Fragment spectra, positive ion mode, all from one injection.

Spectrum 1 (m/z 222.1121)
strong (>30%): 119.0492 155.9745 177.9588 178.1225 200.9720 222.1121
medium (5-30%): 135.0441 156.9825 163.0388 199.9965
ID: Ion formula C12H16NO3+; adduct and structure open. RT 1.3 min.

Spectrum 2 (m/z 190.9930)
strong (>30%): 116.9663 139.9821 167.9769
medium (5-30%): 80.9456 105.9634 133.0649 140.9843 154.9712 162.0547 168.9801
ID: Likely inorganic or metal-containing ion. Confidence 0.80. RT 1.3 min.

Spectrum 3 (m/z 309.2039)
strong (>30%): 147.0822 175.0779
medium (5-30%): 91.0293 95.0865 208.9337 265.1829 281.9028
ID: By mass alone: 95.0865 C7H11+, 91.0293 C5H3N2+. RT 1.3 min.

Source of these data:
Study organism: Homo sapiens
Mass spectrometer: Q Exactive
Study design: Soil collected beneath the left hip of two human corpses in a forensic decomposition study was sampled at multiple time points after placement. The design follows soil metabolite changes over days of decomposition, including before and after rupture.
Preparation in this study: Soil swab extracts analysed by LC-MS/MS on a Q Exactive; injection blanks and an extraction blank included.
Treatment: corpse decomposition
Material: soil beneath corpse left hip
Health: post rupture
Setting: pine forest
Time: 6 days since placement
Project: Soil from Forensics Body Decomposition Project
Keywords: Corpse, Swab, Decomposition
Accession: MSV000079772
